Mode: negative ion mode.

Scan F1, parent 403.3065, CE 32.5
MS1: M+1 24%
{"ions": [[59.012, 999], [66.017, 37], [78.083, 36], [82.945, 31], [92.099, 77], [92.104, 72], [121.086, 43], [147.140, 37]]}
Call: Tentative composition C22H43O6-. This scan alone may not settle the call. Eluted at 2.6 min.

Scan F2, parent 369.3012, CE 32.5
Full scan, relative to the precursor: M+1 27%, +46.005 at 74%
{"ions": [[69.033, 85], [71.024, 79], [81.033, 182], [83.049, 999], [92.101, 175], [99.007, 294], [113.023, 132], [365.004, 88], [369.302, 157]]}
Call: Ion C22H41O4-, likely [M-H]- of C22H42O4; structure open. Eluted at 2.7 min.

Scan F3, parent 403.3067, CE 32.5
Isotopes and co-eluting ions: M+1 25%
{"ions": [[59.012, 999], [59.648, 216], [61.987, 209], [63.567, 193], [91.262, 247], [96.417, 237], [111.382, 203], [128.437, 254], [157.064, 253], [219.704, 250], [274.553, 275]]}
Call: Tentative composition C22H43O6-. Some main peaks are unassigned, so the spectrum may be mixed. Eluted at 2.8 min.

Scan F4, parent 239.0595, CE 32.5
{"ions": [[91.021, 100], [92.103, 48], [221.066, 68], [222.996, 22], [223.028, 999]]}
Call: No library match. Tentative formulas, best first: C11H12ClN2O2-, score 0.36; C8H15O6S-, score 0.14. Eluted at 3.0 min.

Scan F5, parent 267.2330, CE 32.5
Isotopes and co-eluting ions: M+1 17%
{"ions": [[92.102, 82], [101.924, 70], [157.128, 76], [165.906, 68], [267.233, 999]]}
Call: Tentative composition C17H31O2-. Eluted at 2.7 min.

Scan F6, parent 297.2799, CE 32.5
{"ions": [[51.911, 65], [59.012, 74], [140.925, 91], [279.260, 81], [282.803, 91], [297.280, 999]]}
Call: Tentative composition C19H37O2-. The spectrum may be mixed. Eluted at 2.9 min.

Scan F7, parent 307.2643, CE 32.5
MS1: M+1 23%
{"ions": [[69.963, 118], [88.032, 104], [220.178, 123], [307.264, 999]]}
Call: Tentative composition C20H35O2-. This scan alone may not settle the call. Eluted at 2.7 min.

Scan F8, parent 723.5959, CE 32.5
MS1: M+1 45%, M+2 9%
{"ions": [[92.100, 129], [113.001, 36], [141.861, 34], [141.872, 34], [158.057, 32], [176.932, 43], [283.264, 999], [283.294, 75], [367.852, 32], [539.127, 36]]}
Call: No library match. Tentative formulas, best first: C47H79O5-, score 0.08. Eluted at 2.7 min.

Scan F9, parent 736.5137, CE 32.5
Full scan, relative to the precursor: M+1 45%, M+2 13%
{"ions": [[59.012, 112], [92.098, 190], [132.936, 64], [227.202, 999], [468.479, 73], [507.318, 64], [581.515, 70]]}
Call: Likely the lipid PC 28:0 (C36H72NO8P, [M+CH3COO]-). Eluted at 3.0 min.
Peaks:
- m/z 227.202 C14H27O2-
- m/z 581.515 C36H69O5-

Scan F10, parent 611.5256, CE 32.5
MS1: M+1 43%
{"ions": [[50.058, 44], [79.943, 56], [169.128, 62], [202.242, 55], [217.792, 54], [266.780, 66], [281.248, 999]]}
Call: Tentative composition C37H71O6-. Eluted at 2.6 min.
Peaks:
- m/z 281.248 C18H33O2-

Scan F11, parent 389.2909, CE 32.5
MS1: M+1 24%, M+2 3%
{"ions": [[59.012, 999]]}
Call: Tentative composition C21H41O6-. This scan alone may not settle the call. Eluted at 2.6 min.

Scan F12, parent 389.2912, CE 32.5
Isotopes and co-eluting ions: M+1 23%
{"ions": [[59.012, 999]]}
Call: Tentative composition C21H41O6-. This scan alone may not settle the call. Eluted at 2.9 min.

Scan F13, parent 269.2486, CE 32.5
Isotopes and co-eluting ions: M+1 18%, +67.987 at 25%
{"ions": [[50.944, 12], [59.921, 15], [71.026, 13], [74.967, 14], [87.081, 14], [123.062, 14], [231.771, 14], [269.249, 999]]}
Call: Tentative composition C17H33O2-. Eluted at 2.7 min.

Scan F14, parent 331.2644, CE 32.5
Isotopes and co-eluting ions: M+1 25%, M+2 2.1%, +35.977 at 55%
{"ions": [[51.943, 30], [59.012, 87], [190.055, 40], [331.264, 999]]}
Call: Tentative composition C22H35O2-. Eluted at 2.7 min.

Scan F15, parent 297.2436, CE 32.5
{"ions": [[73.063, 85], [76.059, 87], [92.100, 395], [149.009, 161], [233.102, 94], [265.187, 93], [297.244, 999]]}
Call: Tentative composition C18H33O3-. The spectrum may be mixed. Eluted at 3.0 min.

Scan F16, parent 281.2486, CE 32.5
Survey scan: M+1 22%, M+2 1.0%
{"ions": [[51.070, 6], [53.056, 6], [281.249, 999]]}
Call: Tentative composition C18H33O2-. This scan alone may not settle the call. Eluted at 2.8 min.

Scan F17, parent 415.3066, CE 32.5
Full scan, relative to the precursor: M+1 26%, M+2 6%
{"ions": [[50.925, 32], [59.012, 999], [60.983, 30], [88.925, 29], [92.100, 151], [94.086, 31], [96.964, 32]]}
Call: Tentative composition C23H43O6-. Eluted at 2.6 min.

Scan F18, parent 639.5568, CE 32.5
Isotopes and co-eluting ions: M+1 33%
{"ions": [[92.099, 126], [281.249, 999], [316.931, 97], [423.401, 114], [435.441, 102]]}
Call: Tentative composition C39H75O6-. Eluted at 2.7 min.
Peaks:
- m/z 281.249 C18H33O2-

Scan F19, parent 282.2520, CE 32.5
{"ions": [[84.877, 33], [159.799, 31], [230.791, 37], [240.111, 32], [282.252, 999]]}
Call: Tentative composition C18H33O2-. What was isolated is the M+1 isotope of that ion. Eluted at 2.7 min.

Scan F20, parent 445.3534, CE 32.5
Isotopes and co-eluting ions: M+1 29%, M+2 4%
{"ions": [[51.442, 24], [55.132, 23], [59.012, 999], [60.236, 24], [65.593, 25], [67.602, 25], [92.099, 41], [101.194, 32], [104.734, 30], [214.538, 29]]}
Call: Tentative composition C25H49O6-. This scan alone may not settle the call. Eluted at 3.0 min.

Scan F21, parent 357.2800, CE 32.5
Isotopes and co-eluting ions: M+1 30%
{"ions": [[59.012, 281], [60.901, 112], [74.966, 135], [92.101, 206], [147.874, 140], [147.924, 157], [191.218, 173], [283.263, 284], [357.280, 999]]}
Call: Tentative composition C24H37O2-. This scan alone may not settle the call. Eluted at 2.7 min.

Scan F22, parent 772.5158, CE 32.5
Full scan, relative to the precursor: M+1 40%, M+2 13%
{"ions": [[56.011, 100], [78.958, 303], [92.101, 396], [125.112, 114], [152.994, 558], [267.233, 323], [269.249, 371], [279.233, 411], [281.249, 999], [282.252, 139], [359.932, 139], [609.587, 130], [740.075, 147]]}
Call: Tentative composition C41H75NO10P-. This scan alone may not settle the call. Eluted at 3.0 min.

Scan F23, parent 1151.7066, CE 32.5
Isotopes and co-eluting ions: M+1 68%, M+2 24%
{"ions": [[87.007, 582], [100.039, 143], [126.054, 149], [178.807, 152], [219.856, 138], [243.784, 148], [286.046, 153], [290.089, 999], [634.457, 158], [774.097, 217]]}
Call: Ion formula C57H103N2O21-; adduct and structure open. Eluted at 2.8 min.

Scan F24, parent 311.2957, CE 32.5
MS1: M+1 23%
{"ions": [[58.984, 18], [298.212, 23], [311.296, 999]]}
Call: Tentative composition C20H39O2-. This scan alone may not settle the call. Eluted at 3.0 min.

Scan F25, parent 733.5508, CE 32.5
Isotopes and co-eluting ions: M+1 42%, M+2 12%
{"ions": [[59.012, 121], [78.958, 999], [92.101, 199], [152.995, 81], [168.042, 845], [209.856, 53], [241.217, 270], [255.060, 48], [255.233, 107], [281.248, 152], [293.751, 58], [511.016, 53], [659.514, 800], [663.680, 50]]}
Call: Ion formula C39H78N2O8P-; adduct and structure open. Eluted at 3.0 min.

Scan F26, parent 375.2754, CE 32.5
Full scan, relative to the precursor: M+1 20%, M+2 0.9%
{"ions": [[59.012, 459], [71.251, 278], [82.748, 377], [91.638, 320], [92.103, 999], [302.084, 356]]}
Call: Tentative composition C20H39O6-. Some main peaks are unassigned, so the spectrum may be mixed. Eluted at 2.6 min.

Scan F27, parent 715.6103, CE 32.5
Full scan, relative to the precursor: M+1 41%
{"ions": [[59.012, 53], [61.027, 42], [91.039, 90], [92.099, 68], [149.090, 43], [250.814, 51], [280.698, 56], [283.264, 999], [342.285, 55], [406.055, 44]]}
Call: Tentative composition C42H83O8-. This scan alone may not settle the call. Eluted at 2.7 min.
Peaks:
- m/z 283.264 C18H35O2-

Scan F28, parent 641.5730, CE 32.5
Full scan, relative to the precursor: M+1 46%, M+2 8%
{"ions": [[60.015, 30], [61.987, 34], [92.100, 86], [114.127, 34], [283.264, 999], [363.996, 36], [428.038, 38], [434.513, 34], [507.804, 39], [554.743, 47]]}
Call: Ion formula C39H77O6-; adduct and structure open. This scan alone may not settle the call. Eluted at 2.9 min.
Peaks:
- m/z 283.264 C18H35O2-

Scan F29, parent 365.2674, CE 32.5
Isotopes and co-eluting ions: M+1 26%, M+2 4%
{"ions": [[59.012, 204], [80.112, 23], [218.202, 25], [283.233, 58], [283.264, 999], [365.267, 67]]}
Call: Tentative composition C20H38NaO4-. This ion alone may not settle the call. Eluted at 2.8 min.
Peaks:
- m/z 283.264 C18H35O2-
- m/z 365.267 precursor

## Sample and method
Organism: Homo sapiens
Mass spectrometer: Thermo Q Exactive Orbitrap
Sample metadata: strain: A375; extract: methanol; material: melanoma cells; method: negative ion mode, C18 reversed phase; chromatography: Reversed phase; Phenomenex Kinetex C18 (30 x 2.1mm,1.7 um)
Title: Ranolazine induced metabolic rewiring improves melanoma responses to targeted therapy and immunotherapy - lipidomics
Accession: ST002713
